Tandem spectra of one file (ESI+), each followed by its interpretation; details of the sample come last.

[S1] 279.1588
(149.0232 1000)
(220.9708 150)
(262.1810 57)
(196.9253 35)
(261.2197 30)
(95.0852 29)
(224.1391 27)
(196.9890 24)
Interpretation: Likely formula C16H22O4 ([M+H]+, ion C16H23O4+). Class: Benzene and substituted derivatives. RT = 1.5 min.
Annotated peaks: m/z 149.0232 C8H5O3+
Candidates for C16H22O4 [M+H]+, with the chance of each: Dibutyl phthalate, CCCCOC(=O)c1ccccc1C(=O)OCCCC: 30%; Diisobutyl phthalate, CC(C)COC(=O)c1ccccc1C(=O)OCC(C)C: 11%; MEHP, CCCCC(CC)COC(=O)c1ccccc1C(=O)O: 8%; Octyl hydrogen phthalate, CCCCCCCCOC(=O)c1ccccc1C(=O)O: 5%; none of these: 46%

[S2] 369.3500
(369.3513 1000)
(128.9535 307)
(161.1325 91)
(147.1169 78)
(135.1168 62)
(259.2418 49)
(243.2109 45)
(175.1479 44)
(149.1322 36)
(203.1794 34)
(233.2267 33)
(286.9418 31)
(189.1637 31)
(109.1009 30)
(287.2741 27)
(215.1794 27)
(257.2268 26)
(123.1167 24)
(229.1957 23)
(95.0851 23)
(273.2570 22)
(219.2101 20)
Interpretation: Tentatively Cholesterol, CC(C)CCCC(C)C1CCC2C3CC=C4CC(O)CCC4(C)C3CCC12C (C27H46O, [M+H-H2O]+). Class: Steroids and steroid derivatives. RT = 1.6 min.
Annotated peaks: m/z 95.0851 C7H11+; m/z 109.1009 C8H13+; m/z 123.1167 C9H15+; m/z 135.1168 C10H15+; m/z 147.1169 C11H15+; m/z 149.1322 C11H17+; m/z 161.1325 C12H17+; m/z 175.1479 C13H19+; m/z 189.1637 C14H21+; m/z 203.1794 C15H23+; m/z 215.1794 C16H23+; m/z 219.2101 C16H27+; m/z 229.1957 C17H25+; m/z 233.2267 C17H29+; m/z 243.2109 C18H27+; m/z 257.2268 C19H29+; m/z 259.2418 C19H31+; m/z 273.2570 C20H33+ (loss of C7H12); m/z 287.2741 C21H35+ (loss of C6H10); m/z 369.3513 precursor
Candidates for C27H46O [M+H-H2O]+, with the chance of each: Cholesterol, CC(C)CCCC(C)C1CCC2C3CC=C4CC(O)CCC4(C)C3CCC12C: 58%; none of these: 42%

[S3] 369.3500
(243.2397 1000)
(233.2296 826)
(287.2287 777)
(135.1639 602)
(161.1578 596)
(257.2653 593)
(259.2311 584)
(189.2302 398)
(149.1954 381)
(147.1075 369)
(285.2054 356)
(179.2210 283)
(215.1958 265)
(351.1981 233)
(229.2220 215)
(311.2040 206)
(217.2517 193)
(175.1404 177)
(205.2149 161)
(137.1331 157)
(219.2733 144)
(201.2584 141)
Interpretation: The ion is C27H45+. This scan alone may not settle the call. Much of the strong signal is not assigned to this ion. RT = 1.6 min

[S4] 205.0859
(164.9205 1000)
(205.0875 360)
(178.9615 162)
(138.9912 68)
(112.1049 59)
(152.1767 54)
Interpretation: Reads as inorganic or metal-containing ion. This scan alone may not settle the call. RT = 1.6 min

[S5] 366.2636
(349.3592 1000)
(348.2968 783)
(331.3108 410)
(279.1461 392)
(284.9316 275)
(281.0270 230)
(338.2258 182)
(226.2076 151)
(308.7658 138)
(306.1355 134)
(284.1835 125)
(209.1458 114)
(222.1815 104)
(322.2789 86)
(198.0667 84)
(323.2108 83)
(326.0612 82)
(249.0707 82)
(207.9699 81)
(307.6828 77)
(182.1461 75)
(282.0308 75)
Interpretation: Tentative composition C21H36NO4+. This scan alone may not settle the call. Much of the strong signal is not assigned to this ion. RT = 1.7 min

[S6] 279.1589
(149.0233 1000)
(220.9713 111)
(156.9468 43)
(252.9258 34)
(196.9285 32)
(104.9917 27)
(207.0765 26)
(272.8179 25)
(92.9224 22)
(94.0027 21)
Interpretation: Likely formula C16H22O4 ([M+H]+, ion C16H23O4+). Class: Benzene and substituted derivatives. RT = 1.7 min.
Annotated peaks: m/z 149.0233 C8H5O3+
Candidates for C16H22O4 [M+H]+, with the chance of each: Dibutyl phthalate, CCCCOC(=O)c1ccccc1C(=O)OCCCC: 30%; Diisobutyl phthalate, CC(C)COC(=O)c1ccccc1C(=O)OCC(C)C: 11%; MEHP, CCCCC(CC)COC(=O)c1ccccc1C(=O)O: 8%; Octyl hydrogen phthalate, CCCCCCCCOC(=O)c1ccccc1C(=O)O: 5%; none of these: 46%

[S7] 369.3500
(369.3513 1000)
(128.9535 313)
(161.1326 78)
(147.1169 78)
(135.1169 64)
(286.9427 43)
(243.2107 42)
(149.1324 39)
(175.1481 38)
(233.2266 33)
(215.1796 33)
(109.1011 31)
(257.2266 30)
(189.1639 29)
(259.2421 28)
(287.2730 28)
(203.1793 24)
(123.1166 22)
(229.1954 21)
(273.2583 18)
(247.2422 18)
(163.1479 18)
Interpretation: Tentatively Cholesterol, CC(C)CCCC(C)C1CCC2C3CC=C4CC(O)CCC4(C)C3CCC12C (C27H46O, [M+H-H2O]+). Class: Steroids and steroid derivatives. RT = 1.8 min.
Annotated peaks: m/z 109.1011 C8H13+; m/z 123.1166 C9H15+; m/z 135.1169 C10H15+; m/z 147.1169 C11H15+; m/z 149.1324 C11H17+; m/z 161.1326 C12H17+; m/z 163.1479 C12H19+; m/z 175.1481 C13H19+; m/z 189.1639 C14H21+; m/z 203.1793 C15H23+; m/z 215.1796 C16H23+; m/z 229.1954 C17H25+; m/z 233.2266 C17H29+; m/z 243.2107 C18H27+; m/z 247.2422 C18H31+; m/z 257.2266 C19H29+; m/z 259.2421 C19H31+; m/z 273.2583 C20H33+ (loss of C7H12); m/z 287.2730 C21H35+ (loss of C6H10); m/z 369.3513 precursor
Candidates for C27H46O [M+H-H2O]+, with the chance of each: Cholesterol, CC(C)CCCC(C)C1CCC2C3CC=C4CC(O)CCC4(C)C3CCC12C: 58%; none of these: 42%

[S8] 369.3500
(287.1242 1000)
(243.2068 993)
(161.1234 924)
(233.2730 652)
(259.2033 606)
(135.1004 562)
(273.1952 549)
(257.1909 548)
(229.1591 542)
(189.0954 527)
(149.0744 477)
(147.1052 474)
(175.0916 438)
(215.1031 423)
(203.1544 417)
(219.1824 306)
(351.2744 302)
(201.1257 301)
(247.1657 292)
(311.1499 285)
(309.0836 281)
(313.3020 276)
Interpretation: The ion is C27H45+. This scan alone may not settle the call. Much of the strong signal is not assigned to this ion. RT = 1.8 min

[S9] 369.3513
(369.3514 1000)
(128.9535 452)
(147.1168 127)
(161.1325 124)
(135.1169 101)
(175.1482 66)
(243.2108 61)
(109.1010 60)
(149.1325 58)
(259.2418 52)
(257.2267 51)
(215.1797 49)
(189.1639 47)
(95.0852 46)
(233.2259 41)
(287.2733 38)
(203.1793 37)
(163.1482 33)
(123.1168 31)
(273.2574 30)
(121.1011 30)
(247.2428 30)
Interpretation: Tentatively Cholesterol, CC(C)CCCC(C)C1CCC2C3CC=C4CC(O)CCC4(C)C3CCC12C (C27H46O, [M+H-H2O]+). Class: Steroids and steroid derivatives. RT = 2.0 min.
Annotated peaks: m/z 95.0852 C7H11+; m/z 109.1010 C8H13+; m/z 121.1011 C9H13+; m/z 123.1168 C9H15+; m/z 135.1169 C10H15+; m/z 147.1168 C11H15+; m/z 149.1325 C11H17+; m/z 161.1325 C12H17+; m/z 163.1482 C12H19+; m/z 175.1482 C13H19+; m/z 189.1639 C14H21+; m/z 203.1793 C15H23+; m/z 215.1797 C16H23+; m/z 233.2259 C17H29+; m/z 243.2108 C18H27+; m/z 247.2428 C18H31+; m/z 257.2267 C19H29+; m/z 259.2418 C19H31+; m/z 273.2574 C20H33+ (loss of C7H12); m/z 287.2733 C21H35+ (loss of C6H10); m/z 369.3514 precursor
Candidates for C27H46O [M+H-H2O]+, with the chance of each: Cholesterol, CC(C)CCCC(C)C1CCC2C3CC=C4CC(O)CCC4(C)C3CCC12C: 59%; none of these: 41%

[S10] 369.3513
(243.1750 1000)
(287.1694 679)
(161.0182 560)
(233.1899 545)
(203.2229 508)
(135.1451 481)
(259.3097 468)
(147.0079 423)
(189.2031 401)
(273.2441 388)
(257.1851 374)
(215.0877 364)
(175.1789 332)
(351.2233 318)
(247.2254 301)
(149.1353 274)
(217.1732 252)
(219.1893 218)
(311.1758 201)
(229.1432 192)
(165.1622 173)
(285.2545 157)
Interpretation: The ion is C27H45+. This scan alone may not settle the call. Much of the strong signal is not assigned to this ion. RT = 2.0 min

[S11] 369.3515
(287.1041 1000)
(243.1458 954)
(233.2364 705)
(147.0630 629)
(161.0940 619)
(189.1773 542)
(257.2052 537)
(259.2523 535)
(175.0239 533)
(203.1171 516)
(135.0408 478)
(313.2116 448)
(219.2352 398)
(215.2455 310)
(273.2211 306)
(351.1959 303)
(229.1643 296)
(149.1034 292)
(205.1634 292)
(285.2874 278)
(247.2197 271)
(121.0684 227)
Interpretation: The ion is C27H45+. This scan alone may not settle the call. Much of the strong signal is not assigned to this ion. RT = 2.2 min

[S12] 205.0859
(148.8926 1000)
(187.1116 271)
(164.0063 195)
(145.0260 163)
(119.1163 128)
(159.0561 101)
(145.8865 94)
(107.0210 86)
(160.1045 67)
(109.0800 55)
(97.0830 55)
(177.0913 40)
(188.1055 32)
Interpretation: Tentative composition C12H13O3+. This scan alone may not settle the call. Much of the strong signal is not assigned to this ion. RT = 2.3 min

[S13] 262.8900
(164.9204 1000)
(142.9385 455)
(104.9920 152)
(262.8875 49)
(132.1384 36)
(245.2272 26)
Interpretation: Reads as inorganic or metal-containing ion. RT = 2.3 min

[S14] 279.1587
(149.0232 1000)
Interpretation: Likely formula C16H22O4 ([M+H]+, ion C16H23O4+). Class: Benzene and substituted derivatives. RT = 2.4 min.
Annotated peaks: m/z 149.0232 C8H5O3+
Candidates for C16H22O4 [M+H]+, with the chance of each: Dibutyl phthalate, CCCCOC(=O)c1ccccc1C(=O)OCCCC: 35%; Diisobutyl phthalate, CC(C)COC(=O)c1ccccc1C(=O)OCC(C)C: 8%; Octyl hydrogen phthalate, CCCCCCCCOC(=O)c1ccccc1C(=O)O: 6%; none of these: 51%

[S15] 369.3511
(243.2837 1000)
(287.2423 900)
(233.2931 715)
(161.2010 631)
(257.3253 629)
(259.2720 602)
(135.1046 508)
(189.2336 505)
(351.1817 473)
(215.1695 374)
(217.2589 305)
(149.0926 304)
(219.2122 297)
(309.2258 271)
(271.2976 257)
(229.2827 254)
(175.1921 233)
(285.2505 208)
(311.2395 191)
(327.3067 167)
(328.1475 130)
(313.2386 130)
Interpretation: The ion is C27H45+. This scan alone may not settle the call. Much of the strong signal is not assigned to this ion. RT = 2.4 min

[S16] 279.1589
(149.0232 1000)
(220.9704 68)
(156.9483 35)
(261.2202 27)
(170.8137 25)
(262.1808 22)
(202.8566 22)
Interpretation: Likely formula C16H22O4 ([M+H]+, ion C16H23O4+). Class: Benzene and substituted derivatives. This scan alone may not settle the call. RT = 2.6 min.
Annotated peaks: m/z 149.0232 C8H5O3+
Candidates for C16H22O4 [M+H]+, with the chance of each: Dibutyl phthalate, CCCCOC(=O)c1ccccc1C(=O)OCCCC: 27%; Diisobutyl phthalate, CC(C)COC(=O)c1ccccc1C(=O)OCC(C)C: 7%; Octyl hydrogen phthalate, CCCCCCCCOC(=O)c1ccccc1C(=O)O: 5%; MEHP, CCCCC(CC)COC(=O)c1ccccc1C(=O)O: 5%; none of these: 56%

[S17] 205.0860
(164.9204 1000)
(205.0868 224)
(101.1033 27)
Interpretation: Reads as inorganic or metal-containing ion. This scan alone may not settle the call. RT = 2.6 min

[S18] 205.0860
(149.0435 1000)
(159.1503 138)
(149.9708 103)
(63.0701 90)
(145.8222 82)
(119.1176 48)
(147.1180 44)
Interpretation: Reads as inorganic or metal-containing ion. This scan alone may not settle the call. RT = 2.7 min

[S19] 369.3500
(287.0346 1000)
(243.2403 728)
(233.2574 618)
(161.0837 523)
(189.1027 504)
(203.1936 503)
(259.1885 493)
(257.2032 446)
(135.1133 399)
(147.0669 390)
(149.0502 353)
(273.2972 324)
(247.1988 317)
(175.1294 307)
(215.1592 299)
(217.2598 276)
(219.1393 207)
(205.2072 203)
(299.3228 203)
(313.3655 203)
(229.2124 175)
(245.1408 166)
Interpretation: Low-mass fragments fit 147.0669 C7H7N4+, 135.1133 C5H15N2O2+. No formula scored well. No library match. RT = 2.7 min

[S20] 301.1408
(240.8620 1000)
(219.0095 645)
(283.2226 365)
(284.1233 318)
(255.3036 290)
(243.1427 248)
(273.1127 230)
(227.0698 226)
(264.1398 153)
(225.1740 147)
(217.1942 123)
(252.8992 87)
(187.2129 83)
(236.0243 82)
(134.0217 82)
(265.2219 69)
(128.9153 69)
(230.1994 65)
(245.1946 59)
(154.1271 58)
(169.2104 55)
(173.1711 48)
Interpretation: Tentative composition C16H22NaO4+. This scan alone may not settle the call. Much of the strong signal is not assigned to this ion. RT = 2.8 min

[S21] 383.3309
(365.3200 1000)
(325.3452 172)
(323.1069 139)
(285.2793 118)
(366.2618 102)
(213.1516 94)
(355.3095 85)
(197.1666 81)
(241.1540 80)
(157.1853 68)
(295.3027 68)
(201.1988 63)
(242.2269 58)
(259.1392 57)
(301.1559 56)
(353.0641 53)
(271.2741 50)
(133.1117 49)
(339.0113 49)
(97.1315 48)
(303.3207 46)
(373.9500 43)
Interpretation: Neutral losses: H2O to 365.3200. Candidate ion formulas, none certain: C27H43O+ 0.25. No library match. RT = 2.8 min

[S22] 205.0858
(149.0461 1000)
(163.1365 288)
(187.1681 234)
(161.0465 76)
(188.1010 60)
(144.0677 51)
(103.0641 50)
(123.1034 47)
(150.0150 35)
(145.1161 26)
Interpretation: Tentative composition C12H13O3+. This scan alone may not settle the call. Much of the strong signal is not assigned to this ion. RT = 2.9 min

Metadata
Instrument: LTQ Velos ETD
Study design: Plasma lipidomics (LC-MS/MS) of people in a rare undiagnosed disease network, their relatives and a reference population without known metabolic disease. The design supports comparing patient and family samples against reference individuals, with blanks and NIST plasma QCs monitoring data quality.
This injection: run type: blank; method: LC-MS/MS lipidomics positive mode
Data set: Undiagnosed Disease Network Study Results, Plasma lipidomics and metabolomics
